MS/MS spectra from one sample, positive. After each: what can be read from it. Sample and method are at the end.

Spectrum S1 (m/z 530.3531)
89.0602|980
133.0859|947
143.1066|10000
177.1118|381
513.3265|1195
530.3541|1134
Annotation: Small ions: 143.1066 C8H15O2+, 133.0859 C6H13O3+, 89.0602 C4H9O2+. No formula scored well. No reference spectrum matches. RT 4.9 min.

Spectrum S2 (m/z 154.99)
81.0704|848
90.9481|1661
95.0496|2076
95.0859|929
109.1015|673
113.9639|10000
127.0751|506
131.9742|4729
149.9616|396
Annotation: Likely iron adduct ion: FeC4H7N2O+. RT 4.9 min.

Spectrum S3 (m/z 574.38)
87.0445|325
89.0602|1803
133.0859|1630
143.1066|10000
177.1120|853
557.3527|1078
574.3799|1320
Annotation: Small ions: 143.1066 C8H15O2+, 133.0859 C6H13O3+, 89.0602 C4H9O2+. No formula scored well. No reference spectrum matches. RT 4.9 min.

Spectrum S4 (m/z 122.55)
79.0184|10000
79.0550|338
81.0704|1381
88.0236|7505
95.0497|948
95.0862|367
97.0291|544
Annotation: No formula scored well. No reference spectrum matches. RT 4.9 min.

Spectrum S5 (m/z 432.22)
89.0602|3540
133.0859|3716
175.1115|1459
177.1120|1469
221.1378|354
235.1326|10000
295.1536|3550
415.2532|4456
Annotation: Small ions: 133.0859 C6H13O3+, 89.0602 C4H9O2+. No formula scored well. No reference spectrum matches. RT 4.9 min.

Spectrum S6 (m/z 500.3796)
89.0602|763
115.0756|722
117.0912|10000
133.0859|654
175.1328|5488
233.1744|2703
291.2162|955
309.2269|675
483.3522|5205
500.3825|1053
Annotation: Small ions: 133.0859 C6H13O3+, 117.0912 C6H13O2+, 115.0756 C6H11O2+, 89.0602 C4H9O2+. No formula scored well. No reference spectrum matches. RT 5.0 min.

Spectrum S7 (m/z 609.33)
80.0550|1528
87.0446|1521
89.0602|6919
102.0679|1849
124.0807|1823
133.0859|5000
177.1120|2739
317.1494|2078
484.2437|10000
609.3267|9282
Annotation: Small ions: 133.0859 C6H13O3+, 89.0602 C4H9O2+, 87.0446 C4H7O2+. No formula scored well. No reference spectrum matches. RT 5.0 min.

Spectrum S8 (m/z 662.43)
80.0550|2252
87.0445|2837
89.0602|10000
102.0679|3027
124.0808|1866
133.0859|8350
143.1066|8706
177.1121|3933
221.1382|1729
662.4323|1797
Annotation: Small ions: 143.1066 C8H15O2+, 133.0859 C6H13O3+, 89.0602 C4H9O2+, 87.0445 C4H7O2+. No formula scored well. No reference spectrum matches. RT 5.0 min.

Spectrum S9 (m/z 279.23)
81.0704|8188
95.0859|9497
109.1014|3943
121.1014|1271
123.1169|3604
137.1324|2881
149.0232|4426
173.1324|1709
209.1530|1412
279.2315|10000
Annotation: Small ions: 137.1324 C10H17+, 123.1169 C9H15+. No formula scored well. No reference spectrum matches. RT 5.1 min.

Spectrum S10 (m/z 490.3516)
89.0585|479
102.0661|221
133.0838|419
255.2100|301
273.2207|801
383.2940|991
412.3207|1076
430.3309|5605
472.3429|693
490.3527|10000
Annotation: No formula scored well. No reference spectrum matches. RT 5.1 min.

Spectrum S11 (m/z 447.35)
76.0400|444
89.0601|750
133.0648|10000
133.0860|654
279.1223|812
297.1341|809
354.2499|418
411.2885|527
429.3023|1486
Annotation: Small ions: 133.0860 C6H13O3+, 89.0601 C4H9O2+. No formula scored well. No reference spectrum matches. RT 5.2 min.

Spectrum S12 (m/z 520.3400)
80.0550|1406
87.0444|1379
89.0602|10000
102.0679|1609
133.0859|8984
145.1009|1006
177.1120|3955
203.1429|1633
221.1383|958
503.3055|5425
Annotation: Small ions: 145.1009 C11H13+, 133.0859 C6H13O3+, 89.0602 C4H9O2+, 87.0444 C4H7O2+. No formula scored well. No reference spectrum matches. RT 5.2 min.

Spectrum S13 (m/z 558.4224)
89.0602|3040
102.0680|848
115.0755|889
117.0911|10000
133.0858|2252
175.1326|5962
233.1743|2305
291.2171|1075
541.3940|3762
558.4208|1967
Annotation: Small ions: 133.0858 C6H13O3+, 117.0911 C6H13O2+, 115.0755 C6H11O2+, 89.0602 C4H9O2+. No formula scored well. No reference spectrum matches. RT 5.3 min.

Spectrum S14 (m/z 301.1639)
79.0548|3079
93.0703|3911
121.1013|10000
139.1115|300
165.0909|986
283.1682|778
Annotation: Small ions: 121.1013 C9H13+, 93.0703 C7H9+, 79.0548 C6H7+. No formula scored well. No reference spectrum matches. RT 5.3 min.

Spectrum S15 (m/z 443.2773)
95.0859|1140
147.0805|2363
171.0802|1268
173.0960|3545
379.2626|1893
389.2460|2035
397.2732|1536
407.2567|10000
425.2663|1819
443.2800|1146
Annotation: Small ions: 95.0859 C7H11+. No formula scored well. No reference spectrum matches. RT 5.3 min.

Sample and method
Organism: Homo sapiens
Mass spectrometer: Q Exactive
Sample metadata: method: Q Exactive; material: feces
Dataset: AMG SeedGrant
